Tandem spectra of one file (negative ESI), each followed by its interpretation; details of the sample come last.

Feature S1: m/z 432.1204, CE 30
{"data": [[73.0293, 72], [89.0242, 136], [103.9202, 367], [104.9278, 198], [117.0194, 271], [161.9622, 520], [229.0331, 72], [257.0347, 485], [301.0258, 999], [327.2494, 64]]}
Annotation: Formula: undetermined. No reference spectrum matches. It comes off at 1.5 min.

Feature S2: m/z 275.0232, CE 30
{"data": [[79.9575, 143], [80.9651, 994, "HO3S-"], [103.9199, 114], [134.0370, 120, "C8H6O2-•"], [186.0220, 549], [193.0504, 503, "C10H9O4- (loss of H2O3S)"], [204.0323, 149], [230.0120, 89], [248.0228, 427], [275.0229, 999, "precursor"]]}
Annotation: Tentative composition C10H11O7S-. (p = 0.60). It comes off at 1.6 min.

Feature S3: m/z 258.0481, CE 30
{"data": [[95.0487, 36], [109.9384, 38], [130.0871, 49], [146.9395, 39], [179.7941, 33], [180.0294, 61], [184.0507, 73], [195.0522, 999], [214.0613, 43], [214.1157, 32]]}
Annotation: Formula: undetermined. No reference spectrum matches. It comes off at 4.2 min.

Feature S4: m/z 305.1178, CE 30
{"data": [[61.9883, 234], [71.9613, 55], [96.9601, 115, "HO4S-"], [126.0924, 80, "C7H12NO-"], [134.0281, 999, "C4H8NO2S-"], [134.9332, 55], [170.0822, 496, "C8H12NO3-"], [204.0708, 74], [210.9526, 61], [305.1175, 851, "precursor"]]}
Annotation: Tentative composition C12H21N2O5S-. (p = 0.85). It comes off at 4.5 min.

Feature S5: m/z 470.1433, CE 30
{"data": [[120.0456, 278, "C7H6NO-"], [128.0354, 99, "C5H6NO3-"], [163.0515, 110, "C8H7N2O2-"], [164.0350, 433, "C8H6NO3-"], [176.0574, 643, "C7H6N5O-"], [205.0988, 151, "C11H13N2O2-"], [249.0885, 348], [275.0678, 148], [293.0775, 706, "C13H13N2O6-"], [470.1419, 999, "precursor"]]}
Annotation: [M-H]- of C20H21N7O7; best candidate, uncertain: 10-Formyldihydrofolate, Nc1nc2c(c(=O)[nH]1)N=C(CN(C=O)c1ccc(C(=O)NC(CCC(=O)O)C(=O)O)cc1)CN2. (p = 0.55). It comes off at 4.5 min.
Candidates for C20H21N7O7 [M-H]-, with the chance of each: 55% 10-Formyldihydrofolate, Nc1nc2c(c(=O)[nH]1)N=C(CN(C=O)c1ccc(C(=O)NC(CCC(=O)O)C(=O)O)cc1)CN2 | 45% not listed

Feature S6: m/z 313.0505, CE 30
{"data": [[80.9651, 999, "HO3S-"], [313.0500, 453, "precursor"]]}
Annotation: Tentative composition C12H13N2O6S-. (p = 0.88). It comes off at 5.0 min.

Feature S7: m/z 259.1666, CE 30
{"data": [[102.9072, 274], [130.0872, 799, "C6H12NO2-"], [138.0738, 332], [143.1187, 585, "C7H15N2O-"], [215.0821, 358], [229.1193, 999, "C10H17N2O4- (loss of C2H6)"], [249.2000, 335]]}
Annotation: Tentative composition C12H23N2O4-. (p = 0.88). It comes off at 5.7 min.
Candidates for C12H24N2O4 [M-H]-, with the chance of each: 4% 2-(4-methoxybutylcarbamoylamino)-3-methylpentanoic acid, CCC(C)C(NC(=O)NCCCCOC)C(=O)O | 4% CCC(C)C(NC(=O)C(N)C(O)C(C)C)C(=O)O (in silico) | 4% CCC(C)C(NC(=O)NC(C)CCOC)C(=O)O | 88% not listed

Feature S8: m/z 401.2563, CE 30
{"data": [[61.9883, 21], [124.0767, 416, "C7H10NO-"], [134.0972, 22, "C9H12N-"], [149.1078, 21, "C9H13N2-"], [232.1819, 428, "C14H22N3-"], [234.1975, 27, "C14H24N3-"], [276.1705, 49, "C15H22N3O2-"], [277.1793, 45, "C15H23N3O2-•"], [357.2647, 42, "C21H33N4O- (loss of CO2)"], [401.2558, 999, "precursor"]]}
Annotation: Tentative composition C22H33N4O3-. (p = 0.68). It comes off at 5.9 min.

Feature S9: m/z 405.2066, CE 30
{"data": [[61.9882, 25], [120.0124, 999, "C3H6NO2S-"], [130.0872, 161, "C6H12NO2-"], [159.9521, 24], [175.0797, 149, "C8H15O2S-"], [199.1815, 37], [243.1717, 253, "C12H23N2O3-"], [262.1120, 501, "C11H20NO4S-"], [315.1929, 223, "C15H27N2O5- (loss of C3H6OS)"], [345.2039, 31]]}
Annotation: Tentative composition C18H33N2O6S-. (p = 0.87). It comes off at 6.1 min.

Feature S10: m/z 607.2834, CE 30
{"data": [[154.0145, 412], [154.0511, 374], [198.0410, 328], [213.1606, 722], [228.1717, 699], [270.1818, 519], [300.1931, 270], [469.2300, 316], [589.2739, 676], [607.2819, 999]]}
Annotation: Candidate ion formulas, none certain: C25H43N4O13- (88% of fragment height). The first would be C25H44N4O13 as [M-H]-. Under C25H43N4O13-: fragments: 589.2739 C25H41N4O12-, 300.1931 C14H26N3O4-, 270.1818 C13H24N3O3-, 228.1717 C11H22N3O2-, 213.1606 C11H21N2O2-, 198.0410 C8H8NO5-, 154.0511 C7H8NO3-, 154.0145 C6H4NO4-. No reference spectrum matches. It comes off at 6.2 min.

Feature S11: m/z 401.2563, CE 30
{"data": [[97.0169, 23], [123.0326, 19], [124.0766, 221, "C7H10NO-"], [138.0563, 31, "C7H8NO2-"], [232.1820, 475, "C14H22N3-"], [234.1974, 28, "C14H24N3-"], [276.1730, 59, "C17H24O3-•"], [277.1785, 40], [357.2650, 26, "C21H33N4O- (loss of CO2)"], [401.2558, 999, "precursor"]]}
Annotation: Tentative composition C22H33N4O3-. (p = 0.68). It comes off at 6.2 min.

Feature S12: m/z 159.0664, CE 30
{"data": [[115.0763, 999, "C6H11O2- (loss of CO2)"], [141.0556, 77, "C7H9O3- (loss of H2O)"], [149.0822, 21], [159.0661, 388, "precursor"]]}
Annotation: Ion C7H11O4-, likely [M-H]- of C7H12O4; structure open. (p = 0.89). It comes off at 6.4 min.
Candidates for C7H12O4 [M-H]-, with the chance of each: 30% 3,3-Dimethylglutaric acid, CC(C)(CC(=O)O)CC(=O)O | 9% 2,2-dimethylglutaric acid, CC(C)(CCC(=O)O)C(=O)O | 6% 2,2-diethylpropanedioic acid, CCC(CC)(C(=O)O)C(=O)O | 55% not listed

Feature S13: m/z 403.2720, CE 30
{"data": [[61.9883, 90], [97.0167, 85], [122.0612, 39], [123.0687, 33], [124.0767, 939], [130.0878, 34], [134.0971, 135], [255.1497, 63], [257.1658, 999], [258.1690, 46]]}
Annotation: Candidate ion formulas, none certain: C22H35N4O3- (89% of fragment height). The first would be C22H36N4O3 as [M-H]-. Under C22H35N4O3-: main product ions: 257.1658 C16H21N2O-, 255.1497 C16H19N2O-, 134.0971 C9H12N-, 124.0767 C7H10NO-. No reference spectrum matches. It comes off at 6.5 min.

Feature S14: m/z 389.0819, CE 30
{"data": [[79.9574, 698], [80.9651, 61, "HO3S-"], [93.0346, 71, "C6H5O-"], [169.0769, 200, "C11H9N2-"], [221.0147, 25], [246.0925, 68, "C17H12NO-"], [263.1191, 93, "C17H15N2O-"], [328.0655, 49, "C17H14NO4S- (loss of CH3NO2)"], [372.0541, 150, "C18H14NO6S- (loss of NH3)"], [389.0815, 999, "precursor"]]}
Annotation: Tentative composition C18H17N2O6S-. (p = 0.61). It comes off at 6.5 min.
Candidates for C18H18N2O6S [M-H]-, with the chance of each: 34% benzyl N-[2-(5-sulfooxy-1H-indol-3-yl)ethyl]carbamate, O=C(NCCc1c[nH]c2ccc(OS(=O)(=O)O)cc12)OCc1ccccc1 | 66% not listed

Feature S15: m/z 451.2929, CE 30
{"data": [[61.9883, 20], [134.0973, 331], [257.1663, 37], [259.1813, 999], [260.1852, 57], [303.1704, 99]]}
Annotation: Candidate ion formulas, none certain: C23H39N4O5- (83% of fragment height). Under C23H39N4O5-: fragment formulas: 303.1704 C17H23N2O3-, 259.1813 C16H23N2O-, 134.0973 C9H12N-. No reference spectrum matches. It comes off at 6.8 min.

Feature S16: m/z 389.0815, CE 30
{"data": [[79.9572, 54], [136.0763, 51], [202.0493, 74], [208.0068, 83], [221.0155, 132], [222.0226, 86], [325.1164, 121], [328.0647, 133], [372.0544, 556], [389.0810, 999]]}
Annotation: Losses from the precursor: NH3 to 372.0544. Candidate ion formulas, none certain: C18H17N2O6S- (82% of fragment height); C15H18FN2O7S- (90% of fragment height). The first would be C18H18N2O6S as [M-H]-. Under C18H17N2O6S-: main product ions: 372.0544 C18H14NO6S-, 328.0647 C17H14NO4S-, 222.0226 C10H8NO3S-, 208.0068 C9H6NO3S-, 136.0763 C8H10NO-. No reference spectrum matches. It comes off at 6.8 min.

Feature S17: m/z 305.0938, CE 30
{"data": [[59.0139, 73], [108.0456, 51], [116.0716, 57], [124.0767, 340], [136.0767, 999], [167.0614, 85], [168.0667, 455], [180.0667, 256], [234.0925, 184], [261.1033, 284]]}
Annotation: Tentative composition C18H13N2O3-. The spectrum may be mixed. It comes off at 7.5 min.

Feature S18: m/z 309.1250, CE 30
{"data": [[67.9970, 71], [72.0090, 41, "C2H2NO2-"], [74.0247, 54, "C2H4NO2-"], [115.0400, 49, "C5H7O3-"], [116.0504, 150, "C8H6N-"], [142.0662, 49, "C10H8N-"], [159.0925, 44, "C10H11N2-"], [203.0825, 999, "C11H11N2O2-"], [204.0862, 36], [239.0720, 42, "C15H11O3- (loss of C3H6N2)"]]}
Annotation: Likely O=C(O)C(Cc1c[nH]c2ccccc12)NCc1ccccc1O or a close isomer (C18H18N2O3, [M-H]-). (p = 0.84). It comes off at 7.6 min.
Candidates for C18H18N2O3 [M-H]-, with the chance of each: 30% O=C(O)C(Cc1c[nH]c2ccccc12)NCc1ccc(O)cc1 | 30% O=C(O)C(Cc1c[nH]c2ccccc12)NCc1ccccc1O | 40% not listed

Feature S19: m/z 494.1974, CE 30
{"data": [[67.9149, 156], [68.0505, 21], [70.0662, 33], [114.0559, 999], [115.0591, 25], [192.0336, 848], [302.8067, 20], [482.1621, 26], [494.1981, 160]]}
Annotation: Candidate ion formulas, none certain: C23H32N3O7S- (78% of fragment height). The first would be C23H33N3O7S as [M-H]-. Under C23H32N3O7S-: main product ions: 192.0336 C6H10NO4S-, 114.0559 C5H8NO2-. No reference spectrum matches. It comes off at 7.8 min.

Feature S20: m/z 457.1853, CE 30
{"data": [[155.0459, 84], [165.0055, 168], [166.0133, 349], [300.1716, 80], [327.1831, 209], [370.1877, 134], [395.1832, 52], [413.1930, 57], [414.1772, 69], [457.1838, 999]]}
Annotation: Formula: undetermined. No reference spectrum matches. It comes off at 8.0 min.

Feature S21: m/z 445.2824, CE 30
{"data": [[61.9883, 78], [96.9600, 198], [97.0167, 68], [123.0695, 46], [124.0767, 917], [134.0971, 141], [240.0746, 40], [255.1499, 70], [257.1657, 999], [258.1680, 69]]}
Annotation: Candidate ion formulas, none certain: C24H37N4O4- (72% of fragment height). The first would be C24H38N4O4 as [M-H]-. Under C24H37N4O4-: assigned ions: 257.1657 C16H21N2O-, 255.1499 C16H19N2O-, 134.0971 C9H12N-, 124.0767 C7H10NO-. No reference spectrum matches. It comes off at 8.0 min.

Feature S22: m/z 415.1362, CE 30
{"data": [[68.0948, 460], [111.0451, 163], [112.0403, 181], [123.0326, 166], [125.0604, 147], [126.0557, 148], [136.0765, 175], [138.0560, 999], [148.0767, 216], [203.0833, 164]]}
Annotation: Formula: undetermined. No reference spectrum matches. It comes off at 8.1 min.

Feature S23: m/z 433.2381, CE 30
{"data": [[61.9884, 60], [68.0459, 117], [107.0232, 23], [120.0124, 999, "C3H6NO2S-"], [169.1228, 27], [203.1105, 136, "C10H19O2S-"], [204.1029, 31], [226.1706, 25], [290.1439, 400, "C13H24NO4S-"], [350.6819, 24]]}
Annotation: Tentative composition C20H37N2O6S-. (p = 0.51). It comes off at 8.2 min.

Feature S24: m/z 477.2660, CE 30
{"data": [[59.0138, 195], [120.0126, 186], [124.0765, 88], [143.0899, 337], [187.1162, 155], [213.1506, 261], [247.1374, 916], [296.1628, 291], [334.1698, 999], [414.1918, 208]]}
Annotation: Tentative composition C21H38N3O9-. What was isolated is the M+1 isotope of that ion. It comes off at 8.3 min.

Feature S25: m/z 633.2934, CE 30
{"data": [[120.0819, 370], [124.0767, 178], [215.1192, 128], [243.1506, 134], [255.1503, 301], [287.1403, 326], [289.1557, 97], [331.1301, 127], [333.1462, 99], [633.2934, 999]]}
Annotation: Candidate ion formulas, none certain: C34H41N4O8- (97% of fragment height). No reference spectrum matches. It comes off at 8.3 min.

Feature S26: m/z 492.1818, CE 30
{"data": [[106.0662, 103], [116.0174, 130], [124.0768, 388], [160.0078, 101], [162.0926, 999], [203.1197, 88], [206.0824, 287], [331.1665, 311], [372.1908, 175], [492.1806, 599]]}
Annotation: Formula: undetermined. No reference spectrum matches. It comes off at 8.4 min.

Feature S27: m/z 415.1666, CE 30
{"data": [[74.0247, 275, "C2H4NO2-"], [93.0345, 322, "C6H5O-"], [222.0929, 59, "C15H12NO-"], [234.0931, 120, "C16H12NO-"], [277.1346, 55, "C18H17N2O-"], [328.1344, 272, "C22H18NO2- (loss of C3H5NO2)"], [338.1190, 63, "C23H16NO2- (loss of C2H7NO2)"], [340.1346, 193, "C23H18NO2- (loss of C2H5NO2)"], [371.1771, 138, "C24H23N2O2- (loss of CO2)"], [415.1660, 999, "precursor"]]}
Annotation: Tentative composition C25H23N2O4-. (p = 0.83). It comes off at 8.5 min.

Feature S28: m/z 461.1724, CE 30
{"data": [[61.9883, 30], [74.0249, 59, "C2H4NO2-"], [222.0932, 166], [234.0921, 71, "C16H12NO-"], [248.1087, 31], [265.1344, 67, "C17H17N2O-"], [291.1132, 39], [309.1246, 999, "C18H17N2O3-"], [309.1616, 31], [310.1290, 66]]}
Annotation: Tentative composition C26H25N2O6-. (p = 0.61). It comes off at 8.6 min.

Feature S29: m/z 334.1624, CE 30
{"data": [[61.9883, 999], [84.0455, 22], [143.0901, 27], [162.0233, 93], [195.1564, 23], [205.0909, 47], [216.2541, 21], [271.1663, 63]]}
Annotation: Candidate ion formulas, none certain: C13H24N3O7- (53% of fragment height). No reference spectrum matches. It comes off at 8.7 min.

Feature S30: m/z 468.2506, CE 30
{"data": [[120.0821, 344, "C8H10N-"], [124.0767, 194, "C7H10NO-"], [134.0976, 264, "C9H12N-"], [166.0874, 286, "C9H12NO2-"], [245.1661, 216, "C15H21N2O-"], [255.1864, 318, "C17H23N2-"], [259.1817, 188, "C16H23N2O-"], [291.1714, 285, "C16H23N2O3-"], [424.2611, 646, "C25H34N3O3- (loss of CO2)"], [468.2512, 999, "precursor"]]}
Annotation: Tentative composition C26H34N3O5-. (p = 0.70). It comes off at 8.8 min.

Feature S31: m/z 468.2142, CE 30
{"data": [[122.0611, 355, "C7H8NO-"], [124.0765, 134, "C7H10NO-"], [134.0974, 143, "C9H12N-"], [168.0664, 131, "C8H10NO3-"], [229.1345, 87, "C14H17N2O-"], [255.1502, 377, "C16H19N2O-"], [257.1656, 253, "C16H21N2O-"], [301.1560, 188, "C17H21N2O3-"], [345.1452, 152, "C18H21N2O5-"], [468.2135, 999, "precursor"]]}
Annotation: Ion C25H30N3O6-, likely [M-H]- of C25H31N3O6; structure open. (p = 0.70). It comes off at 9.3 min.

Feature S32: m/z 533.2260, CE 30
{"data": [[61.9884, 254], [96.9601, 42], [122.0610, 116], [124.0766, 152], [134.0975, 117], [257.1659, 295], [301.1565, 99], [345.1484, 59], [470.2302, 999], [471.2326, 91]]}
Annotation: Formula: undetermined. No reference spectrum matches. It comes off at 9.3 min.

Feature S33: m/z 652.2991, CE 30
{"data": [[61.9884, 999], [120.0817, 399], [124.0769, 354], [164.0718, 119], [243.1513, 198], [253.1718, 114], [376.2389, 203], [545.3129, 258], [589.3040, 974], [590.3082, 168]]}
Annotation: Formula: undetermined. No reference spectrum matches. It comes off at 9.3 min.

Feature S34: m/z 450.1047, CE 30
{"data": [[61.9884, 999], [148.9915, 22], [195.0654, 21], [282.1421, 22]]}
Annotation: Formula: undetermined. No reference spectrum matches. It comes off at 9.4 min.

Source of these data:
Mass spectrometer: Thermo Scientific Q Exactive Plus
